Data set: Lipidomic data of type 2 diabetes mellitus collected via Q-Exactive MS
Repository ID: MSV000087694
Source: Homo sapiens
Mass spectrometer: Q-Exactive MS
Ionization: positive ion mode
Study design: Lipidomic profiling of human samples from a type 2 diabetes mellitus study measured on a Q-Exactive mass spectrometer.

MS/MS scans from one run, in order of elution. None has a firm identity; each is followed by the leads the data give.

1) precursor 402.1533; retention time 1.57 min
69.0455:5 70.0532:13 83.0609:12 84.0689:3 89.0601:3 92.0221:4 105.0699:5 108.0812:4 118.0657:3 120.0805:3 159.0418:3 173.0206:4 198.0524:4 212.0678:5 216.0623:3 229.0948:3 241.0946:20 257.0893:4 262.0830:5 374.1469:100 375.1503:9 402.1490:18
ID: Fragments with one fitting formula: 105.0699 C8H9+, 83.0609 C4H7N2+.

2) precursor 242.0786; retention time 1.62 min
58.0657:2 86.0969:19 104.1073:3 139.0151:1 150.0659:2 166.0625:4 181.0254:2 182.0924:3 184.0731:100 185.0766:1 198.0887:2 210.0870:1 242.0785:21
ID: Best ion formula, uncertain: C7H17NO6P+. This scan alone may not settle the call. Confidence 0.73.
Annotated peaks: 242.0785 C7H17NO6P+ (precursor); 184.0731 C5H15NO4P+ (C2H2O2 lost); 86.0969 C5H12N+
Ranked candidates for C7H17NO6P [M+H]+: 0.24 C[N+](C)(C)CCOP(=O)(O)OCC(=O)O; 0.76 something else

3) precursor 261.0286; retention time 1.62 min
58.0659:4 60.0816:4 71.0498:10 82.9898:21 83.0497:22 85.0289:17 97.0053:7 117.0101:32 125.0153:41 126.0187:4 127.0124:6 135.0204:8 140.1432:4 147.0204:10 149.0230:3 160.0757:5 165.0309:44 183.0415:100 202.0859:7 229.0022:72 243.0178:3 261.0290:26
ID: Likely calcium adduct ion: CaC8H13O7+. Confidence 0.67.

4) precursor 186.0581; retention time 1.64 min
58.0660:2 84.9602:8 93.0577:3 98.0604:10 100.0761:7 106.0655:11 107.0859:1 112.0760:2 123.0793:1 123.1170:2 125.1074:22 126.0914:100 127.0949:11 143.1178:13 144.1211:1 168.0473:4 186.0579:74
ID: Best ion formula, uncertain: C8H12NO2S+. This spectrum alone may not be enough to confirm it. Confidence 0.82.
Annotated peaks: 186.0579 C8H12NO2S+ (precursor); 126.0914 C7H12NO+ (COS lost); 106.0655 C7H8N+ (CH4O2S lost); 100.0761 C5H10NO+ (C3H2OS lost); 98.0604 C5H8NO+ (C3H4OS lost)

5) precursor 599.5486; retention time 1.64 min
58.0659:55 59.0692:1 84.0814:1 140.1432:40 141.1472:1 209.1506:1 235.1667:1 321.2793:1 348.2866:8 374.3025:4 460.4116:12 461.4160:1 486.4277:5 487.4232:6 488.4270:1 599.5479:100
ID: Best ion formula, uncertain: C35H67N8+. Confidence 0.70.
Annotated peaks: 599.5479 C35H67N8+ (precursor); 487.4232 C27H51N8+; 486.4277 C28H52N7+; 374.3025 C20H36N7+; 140.1432 C9H18N+; 58.0659 C3H8N+
Ranked candidates for C35H66N8 [M+H]+: 0.16 CC(C)(C)CC(C)(C)Nc1nc2nc(n1)N(C1CC(C)(C)NC(C)(C)C1)CCCCCCN2C1CC(C)(C)NC(C)(C)C1; 0.10 Cc1nc(NC2CCCCC2)nc(N(CCCCCCN(C)C2CC(C)(C)NC(C)(C)C2)C2CC(C)(C)NC(C)(C)C2)n1; 0.74 something else

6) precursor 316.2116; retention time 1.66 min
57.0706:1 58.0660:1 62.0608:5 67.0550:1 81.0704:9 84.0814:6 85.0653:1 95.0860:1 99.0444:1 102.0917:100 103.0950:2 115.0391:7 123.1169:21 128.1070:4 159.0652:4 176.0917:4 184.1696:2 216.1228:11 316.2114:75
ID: Likely formula C16H29NO5 ([M+H]+, ion C16H30NO5+). Class: Fatty Acyls. Confidence 0.89.
Annotated peaks: 316.2114 C16H30NO5+ (precursor); 216.1228 C10H18NO4+; 128.1070 C7H14NO+; 123.1169 C9H15+; 115.0391 C5H7O3+; 102.0917 C5H12NO+; 84.0814 C5H10N+; 81.0704 C6H9+; 62.0608 C2H8NO+
Ranked candidates for C16H29NO5 [M+H]+: 0.11 COC(=O)CCC(=O)OCCN1C(C)(C)CC(O)CC1(C)C; 0.03 CC1(C)CC(OC(=O)CCCC(=O)O)CC(C)(C)N1CCO (in silico); 0.03 COC(=O)CCC(=O)OC1CC(C)(C)N(CCO)C(C)(C)C1 (in silico); 0.83 something else

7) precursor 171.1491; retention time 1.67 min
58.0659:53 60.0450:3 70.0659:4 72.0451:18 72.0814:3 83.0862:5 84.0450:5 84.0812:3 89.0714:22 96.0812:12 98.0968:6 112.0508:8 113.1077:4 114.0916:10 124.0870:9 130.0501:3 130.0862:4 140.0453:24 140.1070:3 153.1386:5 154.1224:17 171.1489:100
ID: Likely formula C9H18N2O ([M+H]+, ion C9H19N2O+). Confidence 0.82.
Annotated peaks: 171.1489 C9H19N2O+ (precursor); 154.1224 C9H16NO+ (NH3 lost); 153.1386 C9H17N2+ (H2O lost); 140.1070 C8H14NO+ (CH5N lost); 114.0916 C6H12NO+ (C3H7N lost); 113.1077 C6H13N2+ (C3H6O lost); 98.0968 C6H12N+ (C3H7NO lost); 96.0812 C6H10N+ (C3H9NO lost); 89.0714 C3H9N2O+ (C6H10 lost); 84.0812 C5H10N+ (C4H9NO lost); 84.0450 C4H6NO+ (C5H13N lost); 83.0862 C6H11+ (C3H8N2O lost); 72.0814 C4H10N+ (C5H9NO lost); 72.0451 C3H6NO+ (C6H13N lost); 70.0659 C4H8N+; 60.0450 C2H6NO+; 58.0659 C3H8N+
Ranked candidates for C9H18N2O [M+H]+: 0.28 6-amino-N-cyclopropylhexanamide, NCCCCCC(=O)NC1CC1; 0.72 something else

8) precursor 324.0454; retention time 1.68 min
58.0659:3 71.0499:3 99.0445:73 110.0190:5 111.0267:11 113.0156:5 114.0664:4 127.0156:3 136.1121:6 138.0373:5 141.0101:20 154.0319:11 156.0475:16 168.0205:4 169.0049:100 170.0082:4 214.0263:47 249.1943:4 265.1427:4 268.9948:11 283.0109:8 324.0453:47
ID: Fragments with one fitting formula: 99.0445 C5H7O2+.

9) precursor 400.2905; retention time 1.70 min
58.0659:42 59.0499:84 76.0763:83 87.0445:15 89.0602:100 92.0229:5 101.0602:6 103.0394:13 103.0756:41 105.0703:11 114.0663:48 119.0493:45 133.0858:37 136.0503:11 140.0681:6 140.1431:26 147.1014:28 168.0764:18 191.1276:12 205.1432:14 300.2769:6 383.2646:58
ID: Best ion formula, uncertain: C18H42NO8+. Class: Organooxygen compounds. Confidence 0.81.
Annotated peaks: 383.2646 C18H39O8+ (NH3 lost); 205.1432 C10H21O4+; 191.1276 C9H19O4+; 147.1014 C7H15O3+; 133.0858 C6H13O3+; 119.0493 C8H7O+; 105.0703 C8H9+; 103.0756 C5H11O2+; 103.0394 C4H7O3+; 101.0602 C5H9O2+; 89.0602 C4H9O2+; 87.0445 C4H7O2+; 59.0499 C3H7O+

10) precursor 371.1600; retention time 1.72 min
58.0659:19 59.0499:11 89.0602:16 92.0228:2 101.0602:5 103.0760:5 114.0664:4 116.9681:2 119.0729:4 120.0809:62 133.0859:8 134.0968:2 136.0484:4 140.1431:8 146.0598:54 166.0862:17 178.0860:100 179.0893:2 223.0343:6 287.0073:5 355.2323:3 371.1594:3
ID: Likely COC(=O)NC(Cc1ccccc1)C(=O)NC(Cc1ccccc1)C(=O)O or a close isomer (C20H22N2O5, [M+H]+). Confidence 0.75.
Annotated peaks: 371.1594 C20H23N2O5+ (precursor); 178.0860 C10H12NO2+; 166.0862 C9H12NO2+; 146.0598 C9H8NO+; 120.0809 C8H10N+; 103.0760 C5H11O2+; 101.0602 C5H9O2+; 59.0499 C3H7O+; 58.0659 C3H8N+
Ranked candidates for C20H22N2O5 [M+H]+: 0.75 COC(=O)NC(Cc1ccccc1)C(=O)NC(Cc1ccccc1)C(=O)O; 0.25 something else

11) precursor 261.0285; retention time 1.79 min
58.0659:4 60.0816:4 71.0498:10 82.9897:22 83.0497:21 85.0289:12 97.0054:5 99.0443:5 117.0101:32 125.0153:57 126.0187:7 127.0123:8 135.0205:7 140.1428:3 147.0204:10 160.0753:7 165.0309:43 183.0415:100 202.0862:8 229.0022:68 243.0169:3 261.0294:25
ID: Likely calcium adduct ion: CaC8H13O7+. Confidence 0.67.

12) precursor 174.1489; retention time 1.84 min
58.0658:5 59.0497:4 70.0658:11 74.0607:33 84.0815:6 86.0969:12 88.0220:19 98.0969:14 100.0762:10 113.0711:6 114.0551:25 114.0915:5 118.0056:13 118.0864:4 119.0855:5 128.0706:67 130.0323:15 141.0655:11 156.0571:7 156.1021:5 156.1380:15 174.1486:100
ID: Ion formula C9H20NO2+; adduct and structure open.

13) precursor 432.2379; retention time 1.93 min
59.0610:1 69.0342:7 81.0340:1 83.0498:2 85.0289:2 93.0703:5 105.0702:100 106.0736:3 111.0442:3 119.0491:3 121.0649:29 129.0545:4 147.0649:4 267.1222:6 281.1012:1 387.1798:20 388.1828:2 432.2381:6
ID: Best ion formula, uncertain: C24H34NO6+. Confidence 0.85.
Annotated peaks: 432.2381 C24H34NO6+ (precursor); 147.0649 C6H11O4+; 121.0649 C8H9O+; 105.0702 C8H9+; 93.0703 C7H9+; 69.0342 C4H5O+

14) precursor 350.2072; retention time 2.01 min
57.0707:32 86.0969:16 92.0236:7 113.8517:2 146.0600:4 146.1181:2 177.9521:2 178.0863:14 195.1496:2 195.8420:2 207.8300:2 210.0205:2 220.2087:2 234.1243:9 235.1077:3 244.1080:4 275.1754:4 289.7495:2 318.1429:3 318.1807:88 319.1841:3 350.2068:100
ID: Likely formula C18H27N3O4 ([M+H]+, ion C18H28N3O4+).

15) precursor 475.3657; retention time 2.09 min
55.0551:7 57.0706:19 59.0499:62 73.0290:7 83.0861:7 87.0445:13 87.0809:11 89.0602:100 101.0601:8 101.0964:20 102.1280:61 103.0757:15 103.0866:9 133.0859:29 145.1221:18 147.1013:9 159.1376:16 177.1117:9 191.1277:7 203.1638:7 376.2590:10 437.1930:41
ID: Fragments with one fitting formula: 133.0859 C6H13O3+, 103.0866 C4H11N2O+, 103.0757 C5H11O2+, 102.1280 C6H16N+, 101.0964 C6H13O+, 101.0601 C5H9O2+, 89.0602 C4H9O2+, 87.0809 C5H11O+, 87.0445 C4H7O2+, 83.0861 C6H11+, 73.0290 C3H5O2+.
